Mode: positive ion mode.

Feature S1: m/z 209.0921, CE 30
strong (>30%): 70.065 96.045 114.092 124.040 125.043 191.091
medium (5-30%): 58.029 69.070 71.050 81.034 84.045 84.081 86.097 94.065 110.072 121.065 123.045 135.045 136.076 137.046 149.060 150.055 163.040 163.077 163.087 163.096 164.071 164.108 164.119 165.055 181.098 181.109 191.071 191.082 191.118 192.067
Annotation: Tentative composition C10H13N2O3+.

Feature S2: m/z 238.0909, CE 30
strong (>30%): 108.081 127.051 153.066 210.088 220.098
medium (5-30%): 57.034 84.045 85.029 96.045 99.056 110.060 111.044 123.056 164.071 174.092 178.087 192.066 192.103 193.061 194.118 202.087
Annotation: Small ions: 174.092 C11H12NO+, 127.051 C5H7N2O2+, 111.044 C6H7O2+, 110.060 C6H8NO+, 108.081 C7H10N+, 99.056 C4H7N2O+, 96.045 C5H6NO+, 85.029 C4H5O2+, 84.045 C4H6NO+, 57.034 C3H5O+. No confident formula. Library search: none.

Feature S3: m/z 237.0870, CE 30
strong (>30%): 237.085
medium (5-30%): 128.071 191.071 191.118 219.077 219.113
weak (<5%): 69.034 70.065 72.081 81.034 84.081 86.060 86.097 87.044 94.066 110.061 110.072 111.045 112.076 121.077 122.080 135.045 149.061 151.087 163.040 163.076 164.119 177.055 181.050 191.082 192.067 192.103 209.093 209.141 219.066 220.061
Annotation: Precursor loses H2O to 219.077, CO to 209.093, CH3NO to 192.067, CH2O2 to 191.082. Small ions: 151.087 C8H11N2O+, 128.071 C6H10NO2+, 121.077 C7H9N2+, 112.076 C6H10NO+, 111.045 C6H7O2+, 110.061 C6H8NO+, 94.066 C6H8N+, 87.044 C4H7O2+, 86.060 C4H8NO+, 84.081 C5H10N+, 81.034 C5H5O+, 72.081 C4H10N+, 70.065 C4H8N+, 69.034 C4H5O+. No confident formula. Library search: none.

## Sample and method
Mass spectrometer: Thermo Orbitrap Exploris 480
Run details: material: feces; clinical group: healthy control; extract: 50% methanol, C18 solid phase extraction; sample source: Fecal sample; chromatography: Reversed phase; CORTECS UPLC T3 (50 x 2.1mm, 1.6um); condition: Control
Data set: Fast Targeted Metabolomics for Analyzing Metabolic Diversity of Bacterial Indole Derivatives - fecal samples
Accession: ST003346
